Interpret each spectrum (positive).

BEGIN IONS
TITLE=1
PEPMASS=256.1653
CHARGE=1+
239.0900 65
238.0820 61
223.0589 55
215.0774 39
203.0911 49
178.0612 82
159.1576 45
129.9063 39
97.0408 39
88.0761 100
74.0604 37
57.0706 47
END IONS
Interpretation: Ion formula C12H22N3O3+; adduct and structure open. This ion alone may not settle the call. The spectrum may be mixed. Eluted at 314 s. CE 35.

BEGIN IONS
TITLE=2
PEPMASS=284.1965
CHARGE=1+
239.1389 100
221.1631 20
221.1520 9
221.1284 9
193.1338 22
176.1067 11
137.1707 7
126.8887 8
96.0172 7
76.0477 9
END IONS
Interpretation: Tentative composition C14H26N3O3+. Confidence 0.86. Eluted at 315 s. CE 35.
Peak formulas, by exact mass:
- 176.1067 C11H14NO+ loss of C3H12N2O2
- 193.1338 C11H17N2O+ loss of C3H9NO2
- 221.1284 C12H17N2O2+ loss of C2H9NO
- 239.1389 C12H19N2O3+ loss of C2H7N

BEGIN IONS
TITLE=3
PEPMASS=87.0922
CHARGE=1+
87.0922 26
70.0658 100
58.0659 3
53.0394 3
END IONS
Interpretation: C4H11N2+; most likely C4H10N2 as [M+H]+. No structure assigned. Confidence 0.85. Eluted at 315 s. CE 35.
Ranked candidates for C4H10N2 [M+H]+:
- 2-methylprop-1-ene-1,1-diamine, CC(C)=C(N)N 0.11
- 1-imino-2-methylpropan-2-amine, CC(C)(N)C=N 0.04
- but-3-ene-1,1-diamine, C=CCC(N)N 0.04
- 2-(methylideneamino)propan-2-amine, C=NC(C)(C)N 0.04
- pyrrolidin-3-amine, NC1CCNC1 0.03
- other 0.74
Peak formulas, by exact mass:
- 70.0658 C4H8N+ loss of NH3
- 87.0922 C4H11N2+ (precursor)

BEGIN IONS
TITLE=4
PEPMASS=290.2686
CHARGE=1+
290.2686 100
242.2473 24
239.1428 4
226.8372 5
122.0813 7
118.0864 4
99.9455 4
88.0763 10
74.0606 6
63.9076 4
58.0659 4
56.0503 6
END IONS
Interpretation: Ion formula C16H36NO3+; adduct and structure open. Eluted at 320 s. CE 35.

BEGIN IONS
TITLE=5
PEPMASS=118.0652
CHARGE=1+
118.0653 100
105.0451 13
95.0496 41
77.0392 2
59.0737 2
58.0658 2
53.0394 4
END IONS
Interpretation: Tentative composition C8H8N+. Eluted at 321 s. CE 35.

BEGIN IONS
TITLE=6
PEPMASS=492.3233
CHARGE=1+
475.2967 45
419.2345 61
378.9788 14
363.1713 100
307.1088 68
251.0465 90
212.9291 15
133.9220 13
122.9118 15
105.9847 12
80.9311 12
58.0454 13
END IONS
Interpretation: Ion formula C28H47NO4P+; adduct and structure open. Eluted at 321 s. CE 35.

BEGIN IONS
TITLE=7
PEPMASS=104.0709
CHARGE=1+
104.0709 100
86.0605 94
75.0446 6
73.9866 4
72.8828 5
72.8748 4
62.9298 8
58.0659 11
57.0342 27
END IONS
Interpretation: Likely 3-aminoisobutanoic acid, CC(CN)C(=O)O (C4H9NO2, [M+H]+). Confidence 0.79. Eluted at 322 s. CE 35.
Ranked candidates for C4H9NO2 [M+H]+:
- 3-aminoisobutanoic acid, CC(CN)C(=O)O 0.79
- other 0.21
Peak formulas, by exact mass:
- 57.0342 C3H5O+ loss of CH5NO
- 58.0659 C3H8N+ loss of CH2O2
- 75.0446 C3H7O2+ loss of CH3N
- 86.0605 C4H8NO+ loss of H2O
- 104.0709 C4H10NO2+ (precursor)

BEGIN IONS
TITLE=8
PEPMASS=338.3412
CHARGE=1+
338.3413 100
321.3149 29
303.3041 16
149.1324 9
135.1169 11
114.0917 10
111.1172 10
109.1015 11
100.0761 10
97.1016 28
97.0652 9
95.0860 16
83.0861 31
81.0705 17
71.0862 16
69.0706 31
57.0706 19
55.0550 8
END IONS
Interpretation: C22H44NO+; most likely C22H43NO as [M+H]+. No structure assigned. Likely class: Fatty Acyls. Confidence 0.94. Eluted at 323 s. CE 35.
Peak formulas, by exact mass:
- 55.0550 C4H7+
- 57.0706 C4H9+
- 69.0706 C5H9+
- 71.0862 C5H11+
- 81.0705 C6H9+
- 83.0861 C6H11+
- 95.0860 C7H11+
- 97.0652 C6H9O+
- 97.1016 C7H13+
- 100.0761 C5H10NO+
- 109.1015 C8H13+
- 111.1172 C8H15+
- 114.0917 C6H12NO+
- 135.1169 C10H15+
- 149.1324 C11H17+ loss of C11H27NO
- 338.3413 C22H44NO+ (precursor)

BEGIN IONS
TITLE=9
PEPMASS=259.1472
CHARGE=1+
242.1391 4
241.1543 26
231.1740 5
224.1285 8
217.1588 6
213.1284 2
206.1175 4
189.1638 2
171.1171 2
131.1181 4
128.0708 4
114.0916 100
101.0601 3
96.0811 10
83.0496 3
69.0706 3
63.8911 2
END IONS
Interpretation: Fragments with one fitting formula: 114.0916 C6H12NO+, 96.0811 C6H10N+. Formula candidates: C12H23N2O2S+ (score 0.48, explains 42%). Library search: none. Eluted at 323 s. CE 35.

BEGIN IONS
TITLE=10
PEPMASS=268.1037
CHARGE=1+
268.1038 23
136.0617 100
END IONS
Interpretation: Ion formula C10H14N5O4+; adduct and structure open. A better scan would help confirm this. Confidence 0.94. Eluted at 324 s. CE 35.
Ranked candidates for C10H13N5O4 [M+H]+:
- 2-(hydroxymethyl)-5-(2-imino-1H-purin-9-yl)oxolane-3,4-diol, N=c1nc2c(c[nH]1)ncn2C1OC(CO)C(O)C1O 0.11
- Adenosine, Nc1ncnc2c1ncn2C1OC(CO)C(O)C1O 0.06
- 2-(6-aminopurin-9-yl)-5-methoxyoxolane-3,4-diol, COC1OC(n2cnc3c(N)ncnc32)C(O)C1O 0.05
- Nc1nncc2c1ncn2C1OC(CO)C(O)C1O 0.03
- other 0.75
Peak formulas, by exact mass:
- 136.0617 C5H6N5+ loss of C5H8O4
- 268.1038 C10H14N5O4+ (precursor)

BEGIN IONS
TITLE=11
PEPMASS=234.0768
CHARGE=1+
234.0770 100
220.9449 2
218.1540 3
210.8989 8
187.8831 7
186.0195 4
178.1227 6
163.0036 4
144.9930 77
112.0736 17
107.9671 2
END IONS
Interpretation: Tentatively C[N+](C)(CCO)CCCS(=O)(=O)[O-] (C7H17NO4S, [M+Na]+). Confidence 0.54. Eluted at 324 s. CE 35.
Ranked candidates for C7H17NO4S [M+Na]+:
- C[N+](C)(CCO)CCCS(=O)(=O)[O-] 0.54
- other 0.46
Peak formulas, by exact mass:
- 112.0736 C4H11NNaO+ loss of C3H6O3S
- 144.9930 C3H6NaO3S+ loss of C4H11NO
- 163.0036 C3H8NaO4S+ loss of C4H9N
- 234.0770 C7H17NNaO4S+ (precursor)

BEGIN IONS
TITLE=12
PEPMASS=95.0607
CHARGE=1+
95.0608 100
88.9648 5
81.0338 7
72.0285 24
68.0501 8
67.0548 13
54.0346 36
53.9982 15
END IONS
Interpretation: Precursor loses HCN to 68.0501. Fragments with one fitting formula: 68.0501 C4H6N+, 67.0548 C5H7+. No formula scored well. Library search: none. Eluted at 325 s. CE 35.

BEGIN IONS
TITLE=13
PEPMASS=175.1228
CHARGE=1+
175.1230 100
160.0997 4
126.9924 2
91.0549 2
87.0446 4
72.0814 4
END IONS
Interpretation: Tentative composition C11H15N2+. Confidence 0.83. Eluted at 326 s. CE 35.
Ranked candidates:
- 6,6-dimethyl-3-methylidene-1,2-dihydrocyclohepta[c]pyrazole, C=C1NNC2=C1C=CC(C)(C)C=C2 as [M+H]+ 0.37
- 1,2,3,6-tetramethylpyrrolo[1,2-a]pyrazin-2-ium, Cc1ccc2c(C)[n+](C)c(C)cn12 as [M]+ 0.10
- C=C1NC2=C(C=CC(C)(C)C=C2)N1 as [M+H]+ 0.08
- other 0.45
Peak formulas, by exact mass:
- 72.0814 C4H10N+ loss of C7H5N
- 91.0549 C7H7+ loss of C4H8N2
- 160.0997 C10H12N2+•
- 175.1230 C11H15N2+ (precursor)

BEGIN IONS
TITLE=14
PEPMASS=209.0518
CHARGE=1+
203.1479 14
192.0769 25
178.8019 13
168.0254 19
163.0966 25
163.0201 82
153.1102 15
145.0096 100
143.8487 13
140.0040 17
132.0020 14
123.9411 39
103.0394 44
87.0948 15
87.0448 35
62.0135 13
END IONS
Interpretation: Fragments with one fitting formula: 103.0394 C4H7O3+. No formula scored well. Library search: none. The spectrum may be mixed. Eluted at 326 s. CE 35.

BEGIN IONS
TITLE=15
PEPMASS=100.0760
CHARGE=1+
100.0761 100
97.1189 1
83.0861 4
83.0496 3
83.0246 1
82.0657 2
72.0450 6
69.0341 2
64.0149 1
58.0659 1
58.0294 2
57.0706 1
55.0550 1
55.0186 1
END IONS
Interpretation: C5H10NO+; most likely C5H9NO as [M+H]+. No structure assigned. Confidence 0.88. Eluted at 327 s. CE 35.
Ranked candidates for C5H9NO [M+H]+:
- Butyl isocyanate, CCCCN=C=O 0.17
- 4-ethylazetidin-2-one, CCC1CC(=O)N1 0.07
- other 0.76
Peak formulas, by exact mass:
- 55.0186 C3H3O+ loss of C2H7N
- 55.0550 C4H7+ loss of CH3NO
- 57.0706 C4H9+ loss of HNCO
- 58.0294 C2H4NO+ loss of C3H6
- 58.0659 C3H8N+ loss of C2H2O
- 69.0341 C4H5O+ loss of CH5N
- 72.0450 C3H6NO+ loss of C2H4
- 82.0657 C5H8N+ loss of H2O
- 83.0496 C5H7O+ loss of NH3
- 100.0761 C5H10NO+ (precursor)

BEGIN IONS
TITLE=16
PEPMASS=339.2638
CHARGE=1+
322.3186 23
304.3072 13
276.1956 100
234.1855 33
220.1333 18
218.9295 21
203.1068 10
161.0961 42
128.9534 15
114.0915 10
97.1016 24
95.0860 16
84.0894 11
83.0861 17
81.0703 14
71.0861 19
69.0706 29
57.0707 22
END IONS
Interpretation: Fragments with one fitting formula: 114.0915 C6H12NO+, 97.1016 C7H13+, 95.0860 C7H11+, 83.0861 C6H11+, 81.0703 C6H9+, 71.0861 C5H11+. No formula scored well. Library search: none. Eluted at 328 s. CE 35.

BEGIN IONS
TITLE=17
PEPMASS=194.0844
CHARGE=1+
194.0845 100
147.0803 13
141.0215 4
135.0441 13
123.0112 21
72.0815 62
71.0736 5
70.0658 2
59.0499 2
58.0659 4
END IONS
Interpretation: Tentative composition C7H16NO3S+. Confidence 0.77. Eluted at 328 s. CE 35.
Peak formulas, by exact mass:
- 58.0659 C3H8N+ loss of C4H8O3S
- 72.0815 C4H10N+ loss of C3H6O3S
- 123.0112 C3H7O3S+ loss of C4H9N
- 194.0845 C7H16NO3S+ (precursor)

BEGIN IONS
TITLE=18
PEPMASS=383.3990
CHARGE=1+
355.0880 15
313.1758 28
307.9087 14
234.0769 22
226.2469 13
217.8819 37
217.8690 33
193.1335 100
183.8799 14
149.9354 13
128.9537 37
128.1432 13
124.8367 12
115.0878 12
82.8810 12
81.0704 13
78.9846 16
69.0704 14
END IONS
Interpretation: Fragments with one fitting formula: 81.0704 C6H9+, 69.0704 C5H9+. No formula scored well. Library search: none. Eluted at 330 s. CE 35.

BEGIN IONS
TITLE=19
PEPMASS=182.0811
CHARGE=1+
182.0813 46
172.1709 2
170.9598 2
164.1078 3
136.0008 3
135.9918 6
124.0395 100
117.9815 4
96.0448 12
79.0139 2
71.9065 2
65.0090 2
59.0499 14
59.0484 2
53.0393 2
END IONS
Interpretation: C9H12NO3+; most likely C9H11NO3 as [M+H]+. No structure assigned. Likely class: Pyridines and derivatives. Confidence 0.88. Eluted at 330 s. CE 35.
Ranked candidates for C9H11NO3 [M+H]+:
- 2-methoxyethyl pyridine-2-carboxylate, COCCOC(=O)c1ccccn1 0.19
- 3-hydroxypropyl pyridine-2-carboxylate, O=C(OCCCO)c1ccccn1 0.06
- other 0.75
Peak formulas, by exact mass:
- 59.0499 C3H7O+ loss of C6H5NO2
- 96.0448 C5H6NO+ loss of C4H6O2
- 124.0395 C6H6NO2+ loss of C3H6O
- 182.0813 C9H12NO3+ (precursor)

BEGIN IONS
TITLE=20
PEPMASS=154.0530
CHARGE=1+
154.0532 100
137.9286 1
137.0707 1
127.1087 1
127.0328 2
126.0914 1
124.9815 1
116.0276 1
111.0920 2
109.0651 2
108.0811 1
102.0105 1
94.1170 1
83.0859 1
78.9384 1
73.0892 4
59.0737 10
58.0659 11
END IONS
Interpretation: No formula scored well. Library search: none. The spectrum may be mixed. Eluted at 333 s. CE 35.

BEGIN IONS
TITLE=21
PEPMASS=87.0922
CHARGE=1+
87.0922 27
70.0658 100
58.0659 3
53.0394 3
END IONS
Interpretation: C4H11N2+; most likely C4H10N2 as [M+H]+. No structure assigned. Confidence 0.85. Eluted at 335 s. CE 35.
Ranked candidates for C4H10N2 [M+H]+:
- 2-methylprop-1-ene-1,1-diamine, CC(C)=C(N)N 0.11
- 1-imino-2-methylpropan-2-amine, CC(C)(N)C=N 0.04
- but-3-ene-1,1-diamine, C=CCC(N)N 0.04
- 2-(methylideneamino)propan-2-amine, C=NC(C)(C)N 0.04
- pyrrolidin-3-amine, NC1CCNC1 0.03
- other 0.74
Peak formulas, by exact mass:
- 70.0658 C4H8N+ loss of NH3
- 87.0922 C4H11N2+ (precursor)

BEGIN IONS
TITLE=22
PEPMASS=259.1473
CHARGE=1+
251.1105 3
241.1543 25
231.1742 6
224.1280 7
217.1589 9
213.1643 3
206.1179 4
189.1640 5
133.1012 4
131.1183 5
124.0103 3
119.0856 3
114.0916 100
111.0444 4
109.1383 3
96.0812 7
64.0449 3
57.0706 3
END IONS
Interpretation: Formula candidates: C12H23N2O2S+ (score 0.56, explains 41%). Assuming C12H23N2O2S+: main product ions: 133.1012 C10H13+, 131.1183 C6H15N2O+, 114.0916 C6H12NO+, 96.0812 C6H10N+. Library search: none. Eluted at 335 s. CE 35.

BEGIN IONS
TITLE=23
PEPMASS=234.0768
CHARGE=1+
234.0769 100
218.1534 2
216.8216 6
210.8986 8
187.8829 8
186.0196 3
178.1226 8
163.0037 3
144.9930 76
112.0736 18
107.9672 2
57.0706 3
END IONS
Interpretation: Tentatively C[N+](C)(CCO)CCCS(=O)(=O)[O-] (C7H17NO4S, [M+Na]+). Likely class: Organic sulfonic acids and derivatives. Confidence 0.54. Eluted at 336 s. CE 35.
Ranked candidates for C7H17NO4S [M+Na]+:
- C[N+](C)(CCO)CCCS(=O)(=O)[O-] 0.54
- other 0.46
Peak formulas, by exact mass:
- 112.0736 C4H11NNaO+ loss of C3H6O3S
- 144.9930 C3H6NaO3S+ loss of C4H11NO
- 234.0769 C7H17NNaO4S+ (precursor)

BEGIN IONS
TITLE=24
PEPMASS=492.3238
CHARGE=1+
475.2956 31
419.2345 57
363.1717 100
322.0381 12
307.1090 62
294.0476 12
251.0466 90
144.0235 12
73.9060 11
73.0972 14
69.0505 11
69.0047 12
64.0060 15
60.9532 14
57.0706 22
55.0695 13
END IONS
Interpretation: C28H47NO4P+; most likely C28H43O4P as [M+NH4]+. No structure assigned. Eluted at 336 s. CE 35.

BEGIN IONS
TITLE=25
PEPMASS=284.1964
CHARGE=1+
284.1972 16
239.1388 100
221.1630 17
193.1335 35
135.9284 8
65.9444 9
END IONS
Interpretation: Tentative composition C14H26N3O3+. A better scan would help confirm this. Confidence 0.83. Eluted at 338 s. CE 35.
Peak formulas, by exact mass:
- 193.1335 C11H17N2O+ loss of C3H9NO2
- 239.1388 C12H19N2O3+ loss of C2H7N
- 284.1972 C14H26N3O3+ (precursor)

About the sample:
Mass spectrometer: Q Exactive
Preparation in this study: Particulate cells on PVDF filters extracted by mechanical and chemical disruption; ZIC-pHILIC column, polarity switching, Q Exactive HF-X Orbitrap, DDA, 60,000 resolution, m/z 60-900.
Run details: latitude and longitude as deposited: 48.15 N, 123.01 W; material: marine particulate matter on filter; time: 0 hours; setting: Puget Sound seawater, 8 m depth, summer; method: HILIC positive mode DDA; treatment: unamended control (no labelled homarine)
Dataset: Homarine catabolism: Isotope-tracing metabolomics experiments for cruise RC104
